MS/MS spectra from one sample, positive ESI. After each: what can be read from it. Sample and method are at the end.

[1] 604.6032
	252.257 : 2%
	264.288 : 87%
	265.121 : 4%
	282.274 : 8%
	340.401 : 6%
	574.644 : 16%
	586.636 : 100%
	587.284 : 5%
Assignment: Reads as inorganic or metal-containing ion. Estimated probability 0.80. Observed at 63.1 min.

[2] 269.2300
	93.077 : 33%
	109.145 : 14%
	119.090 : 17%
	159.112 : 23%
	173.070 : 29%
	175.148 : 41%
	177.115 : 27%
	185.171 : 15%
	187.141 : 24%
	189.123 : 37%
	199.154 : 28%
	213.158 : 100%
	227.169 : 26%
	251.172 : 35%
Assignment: Unknown. Observed at 63.6 min.

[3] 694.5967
	263.180 : 9% = C20H23+
	395.338 : 31%
	397.331 : 100% = C24H45O4+
	407.310 : 25%
	409.336 : 15%
	421.329 : 89%
	423.225 : 3%
	551.545 : 3%
	575.526 : 97% = C34H71O6+ (C8H9N lost)
	589.562 : 39%
	603.586 : 12%
	649.544 : 7% = C40H73O6+ (C2H7N lost)
	676.719 : 11%
	677.609 : 18%
Assignment: Tentative composition C42H80NO6+. Estimated probability 0.84. Observed at 63.8 min.

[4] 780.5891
	93.070 : 35% = C7H9+
	95.086 : 58% = C7H11+
	107.086 : 31% = C8H11+
	109.101 : 35% = C8H13+
	119.086 : 28% = C9H11+
	120.966 : 100%
	121.101 : 43% = C9H13+
	135.117 : 29% = C10H15+
	146.982 : 51%
	164.008 : 73%
	184.073 : 82% = C5H15NO4P+
	294.316 : 43% = C20H40N+
	322.347 : 31% = C22H44N+
	389.305 : 75% = C25H41O3+
Assignment: The ion is C45H83NO7P+. Estimated probability 0.94. Observed at 63.9 min.

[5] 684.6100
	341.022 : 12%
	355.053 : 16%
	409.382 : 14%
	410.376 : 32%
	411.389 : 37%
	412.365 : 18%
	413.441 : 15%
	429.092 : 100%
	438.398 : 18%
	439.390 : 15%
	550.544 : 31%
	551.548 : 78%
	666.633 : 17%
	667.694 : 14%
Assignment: The ion is C41H82NO6+. This scan alone may not settle the call. Observed at 64.1 min.

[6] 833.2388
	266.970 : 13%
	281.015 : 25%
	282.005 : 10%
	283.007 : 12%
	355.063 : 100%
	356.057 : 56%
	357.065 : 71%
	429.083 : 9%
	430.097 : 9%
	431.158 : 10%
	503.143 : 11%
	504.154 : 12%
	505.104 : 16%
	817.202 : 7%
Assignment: Reads as siloxane background ion. This scan alone may not settle the call. Estimated probability 0.93. Observed at 64.5 min.

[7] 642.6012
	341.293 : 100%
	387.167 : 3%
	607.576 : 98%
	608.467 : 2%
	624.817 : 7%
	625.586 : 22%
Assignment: The ion is C39H80NO5+. Observed at 64.6 min.

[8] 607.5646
	95.086 : 74% = C7H11+
	96.089 : 2%
	97.101 : 38% = C7H13+
	109.101 : 54% = C8H13+
	111.117 : 21% = C8H15+
	123.117 : 32% = C9H15+
	125.133 : 4% = C9H17+
	137.133 : 15% = C10H17+
	151.148 : 6% = C11H19+
	165.164 : 3%
	249.258 : 7% = C18H33+
	267.268 : 21% = C18H35O+
	495.266 : 3%
	607.566 : 100% = C39H75O4+ (precursor)
Assignment: The ion is C39H75O4+. Estimated probability 1.00. Observed at 64.6 min.

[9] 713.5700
	409.350 : 11%
	411.362 : 3%
	431.312 : 87% = C25H44NaO4+
	431.953 : 4%
	433.359 : 21%
	435.466 : 6%
	457.345 : 40%
	575.570 : 11%
	597.558 : 60% = C39H74NaO2+ (C4H4O4 lost)
	603.574 : 22% = C40H75O3+ (C3H3NaO3 lost)
	625.578 : 100% = C39H77O5+ (C4HNaO lost)
	626.505 : 2%
Assignment: Tentative composition C43H78NaO6+. Observed at 64.6 min.

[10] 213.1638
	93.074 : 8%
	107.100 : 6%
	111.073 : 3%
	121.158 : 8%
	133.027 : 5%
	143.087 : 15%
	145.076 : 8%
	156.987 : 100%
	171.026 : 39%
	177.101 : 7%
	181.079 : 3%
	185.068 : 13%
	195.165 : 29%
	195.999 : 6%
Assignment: The ion is C16H21+. This scan alone may not settle the call. Some main peaks are unassigned, so the spectrum may be mixed. Observed at 65.7 min.

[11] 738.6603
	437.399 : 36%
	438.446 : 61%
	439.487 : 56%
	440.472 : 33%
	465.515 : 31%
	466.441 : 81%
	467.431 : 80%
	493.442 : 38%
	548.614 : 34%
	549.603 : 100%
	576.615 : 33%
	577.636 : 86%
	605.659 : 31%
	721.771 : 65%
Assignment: Tentative composition C45H88NO6+. Observed at 65.8 min.

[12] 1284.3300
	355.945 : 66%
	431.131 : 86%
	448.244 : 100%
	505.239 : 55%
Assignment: Tentative composition C63H58Cl2N9O17+. The selected precursor is its M+2 isotope peak. Estimated probability 0.69. Observed at 65.8 min.

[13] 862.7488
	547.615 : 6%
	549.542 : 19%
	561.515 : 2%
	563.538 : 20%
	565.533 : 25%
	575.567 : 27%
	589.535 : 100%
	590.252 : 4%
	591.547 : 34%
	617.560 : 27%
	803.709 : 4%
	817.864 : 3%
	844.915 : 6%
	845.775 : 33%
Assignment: Tentative composition C53H100NO7+. This scan alone may not settle the call. Observed at 65.8 min.

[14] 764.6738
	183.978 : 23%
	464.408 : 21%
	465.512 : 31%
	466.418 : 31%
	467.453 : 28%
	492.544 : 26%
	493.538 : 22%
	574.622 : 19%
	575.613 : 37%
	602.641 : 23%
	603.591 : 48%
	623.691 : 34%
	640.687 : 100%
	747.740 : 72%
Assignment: Tentative composition C47H90NO6+. This scan alone may not settle the call. Observed at 66.1 min.

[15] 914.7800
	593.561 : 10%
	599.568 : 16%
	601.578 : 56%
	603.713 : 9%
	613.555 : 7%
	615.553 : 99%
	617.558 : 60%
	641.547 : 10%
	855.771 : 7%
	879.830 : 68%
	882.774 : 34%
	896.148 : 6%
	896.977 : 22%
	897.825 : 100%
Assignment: Tentative composition C57H104NO7+. Observed at 66.8 min.

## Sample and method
Species: Mus musculus
Mass spectrometer: LTQ Orbitrap Velos
Study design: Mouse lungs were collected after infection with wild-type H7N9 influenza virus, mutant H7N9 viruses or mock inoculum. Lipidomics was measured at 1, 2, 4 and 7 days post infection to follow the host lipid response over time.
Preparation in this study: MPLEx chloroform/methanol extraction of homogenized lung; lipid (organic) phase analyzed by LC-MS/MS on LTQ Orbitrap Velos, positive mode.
Run details: material: lung; method: lipidomics LC-MS/MS positive mode, LTQ Orbitrap Velos; time: 4 days
Data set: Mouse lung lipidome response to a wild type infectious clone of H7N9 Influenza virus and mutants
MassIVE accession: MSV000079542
